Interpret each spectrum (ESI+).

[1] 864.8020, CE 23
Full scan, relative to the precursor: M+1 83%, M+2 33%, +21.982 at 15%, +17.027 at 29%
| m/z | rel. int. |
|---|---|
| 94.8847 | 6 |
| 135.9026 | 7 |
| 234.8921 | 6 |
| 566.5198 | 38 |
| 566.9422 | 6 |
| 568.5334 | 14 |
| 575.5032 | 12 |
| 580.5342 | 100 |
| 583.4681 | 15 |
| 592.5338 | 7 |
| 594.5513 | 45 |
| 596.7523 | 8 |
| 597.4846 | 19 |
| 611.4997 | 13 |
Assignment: Tentative composition C54H106NO6+. This scan alone may not settle the call. It comes off at 11.8 min.

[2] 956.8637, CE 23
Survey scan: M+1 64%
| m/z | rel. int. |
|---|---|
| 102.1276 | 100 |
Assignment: Tentative composition C61H114NO6+. Likely class: Glycerolipids. It comes off at 11.8 min.

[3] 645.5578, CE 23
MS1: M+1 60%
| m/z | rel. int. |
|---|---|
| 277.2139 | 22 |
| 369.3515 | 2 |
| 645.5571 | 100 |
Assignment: Tentatively the lipid CE 16:1 (C43H74O2, [M+Na]+). It comes off at 11.8 min.
Annotated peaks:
  277.2139 = C16H30NaO2+
  369.3515 = C27H45+
  645.5571 = precursor

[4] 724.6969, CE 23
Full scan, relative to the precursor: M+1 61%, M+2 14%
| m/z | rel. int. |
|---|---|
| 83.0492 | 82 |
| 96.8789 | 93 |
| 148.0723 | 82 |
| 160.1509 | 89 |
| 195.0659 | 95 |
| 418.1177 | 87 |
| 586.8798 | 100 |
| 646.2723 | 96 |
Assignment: Tentative composition C49H90NO2+. This scan alone may not settle the call. Some main peaks are unassigned, so the spectrum may be mixed. It comes off at 11.8 min.

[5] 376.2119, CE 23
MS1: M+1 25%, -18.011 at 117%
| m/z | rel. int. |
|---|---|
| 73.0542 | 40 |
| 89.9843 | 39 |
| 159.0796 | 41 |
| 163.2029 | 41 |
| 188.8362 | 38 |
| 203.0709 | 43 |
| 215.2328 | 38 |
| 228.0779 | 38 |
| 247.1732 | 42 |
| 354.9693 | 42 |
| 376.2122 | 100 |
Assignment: Tentative composition C21H30NO5+. This scan alone may not settle the call. Some main peaks are unassigned, so the spectrum may be mixed. It comes off at 11.8 min.

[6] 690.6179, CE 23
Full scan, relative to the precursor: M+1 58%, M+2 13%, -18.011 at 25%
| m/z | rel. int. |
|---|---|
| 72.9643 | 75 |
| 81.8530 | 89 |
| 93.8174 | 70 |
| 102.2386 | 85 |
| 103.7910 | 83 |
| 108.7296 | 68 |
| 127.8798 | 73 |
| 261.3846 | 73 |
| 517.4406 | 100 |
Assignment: Tentative composition C47H80NO2+. This scan alone may not settle the call. Some main peaks are unassigned, so the spectrum may be mixed. It comes off at 11.8 min.

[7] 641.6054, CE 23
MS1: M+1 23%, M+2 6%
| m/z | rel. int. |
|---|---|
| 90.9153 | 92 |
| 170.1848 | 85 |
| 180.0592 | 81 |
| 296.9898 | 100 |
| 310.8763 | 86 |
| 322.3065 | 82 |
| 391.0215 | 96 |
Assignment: Tentative composition C43H78NO2+. What was isolated is the M+1 isotope of that ion. It comes off at 11.9 min.

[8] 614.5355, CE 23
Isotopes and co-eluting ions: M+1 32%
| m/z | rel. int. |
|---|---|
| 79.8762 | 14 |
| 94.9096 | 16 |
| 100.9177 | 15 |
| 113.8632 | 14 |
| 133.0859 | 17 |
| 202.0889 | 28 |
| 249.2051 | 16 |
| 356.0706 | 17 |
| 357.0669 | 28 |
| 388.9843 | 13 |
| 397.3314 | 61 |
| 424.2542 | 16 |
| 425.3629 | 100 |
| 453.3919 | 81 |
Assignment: The ion is C36H72NO6+. This scan alone may not settle the call. It comes off at 11.9 min.

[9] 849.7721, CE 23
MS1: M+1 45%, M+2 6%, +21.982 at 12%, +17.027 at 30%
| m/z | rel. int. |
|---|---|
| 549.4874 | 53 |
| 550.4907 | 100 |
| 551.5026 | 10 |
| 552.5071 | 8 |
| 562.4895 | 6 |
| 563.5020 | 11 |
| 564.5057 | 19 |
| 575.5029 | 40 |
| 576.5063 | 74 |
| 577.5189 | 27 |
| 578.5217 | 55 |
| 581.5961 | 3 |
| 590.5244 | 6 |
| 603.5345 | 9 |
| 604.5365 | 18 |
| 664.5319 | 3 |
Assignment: The ion is C53H102NO6+. What was isolated is the M+1 isotope of that ion. It comes off at 11.9 min.

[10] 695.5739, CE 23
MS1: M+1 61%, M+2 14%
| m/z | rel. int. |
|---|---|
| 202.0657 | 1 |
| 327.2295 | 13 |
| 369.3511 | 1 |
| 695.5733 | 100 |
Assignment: Tentatively the lipid CE 20:4 (C47H76O2, [M+Na]+). This ion alone may not settle the call. It comes off at 11.9 min.
Annotated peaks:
  327.2295 = C20H32NaO2+
  369.3511 = C27H45+
  695.5733 = precursor

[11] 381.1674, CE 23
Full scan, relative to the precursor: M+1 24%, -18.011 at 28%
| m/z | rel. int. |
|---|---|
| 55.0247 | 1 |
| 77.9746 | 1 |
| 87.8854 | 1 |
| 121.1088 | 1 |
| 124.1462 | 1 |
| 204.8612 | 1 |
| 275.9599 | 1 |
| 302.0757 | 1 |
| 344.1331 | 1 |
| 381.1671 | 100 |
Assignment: Tentative composition C21H26NaO5+. This ion alone may not settle the call. It comes off at 11.9 min.

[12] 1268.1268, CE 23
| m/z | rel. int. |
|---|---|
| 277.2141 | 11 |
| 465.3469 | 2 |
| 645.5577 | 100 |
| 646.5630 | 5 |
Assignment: Tentative composition C86H148NaO4+. Some main peaks are unassigned, so the spectrum may be mixed. It comes off at 11.9 min.

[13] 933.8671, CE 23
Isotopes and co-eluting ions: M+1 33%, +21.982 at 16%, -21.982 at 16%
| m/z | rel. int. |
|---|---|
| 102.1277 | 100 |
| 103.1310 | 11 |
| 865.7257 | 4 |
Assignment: The ion is C59H114NO6+. What was isolated is the M+1 isotope of that ion. It comes off at 11.9 min.

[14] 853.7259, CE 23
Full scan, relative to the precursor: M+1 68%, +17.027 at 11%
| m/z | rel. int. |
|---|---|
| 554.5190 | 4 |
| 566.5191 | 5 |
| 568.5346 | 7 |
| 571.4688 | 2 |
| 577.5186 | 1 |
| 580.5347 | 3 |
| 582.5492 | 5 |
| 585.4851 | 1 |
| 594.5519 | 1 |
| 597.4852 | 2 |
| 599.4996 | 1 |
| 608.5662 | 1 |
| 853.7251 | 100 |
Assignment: The ion is C53H98NaO6+. This ion alone may not settle the call. It comes off at 11.9 min.

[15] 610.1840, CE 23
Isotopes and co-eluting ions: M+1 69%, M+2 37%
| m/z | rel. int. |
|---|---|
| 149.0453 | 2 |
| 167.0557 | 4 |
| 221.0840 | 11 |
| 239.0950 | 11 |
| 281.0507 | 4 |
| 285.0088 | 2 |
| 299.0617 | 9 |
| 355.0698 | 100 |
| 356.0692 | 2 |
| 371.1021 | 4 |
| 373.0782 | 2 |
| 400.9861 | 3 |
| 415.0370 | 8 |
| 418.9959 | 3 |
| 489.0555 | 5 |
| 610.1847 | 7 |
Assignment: Likely siloxane background ion. It comes off at 11.9 min.

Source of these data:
Source: Homo sapiens
MS platform: Thermo Orbitrap Exploris 240
Sample metadata: material: cultured fibroblast cells; treatment: HCMV infection (TB40/E-GFP); time: 24 hours post infection; strain: HFF-hTERT fibroblasts; chromatography: Reversed phase; Phenomenex Kinetex C18 (100 x 2.1mm,2.6um)
Dataset: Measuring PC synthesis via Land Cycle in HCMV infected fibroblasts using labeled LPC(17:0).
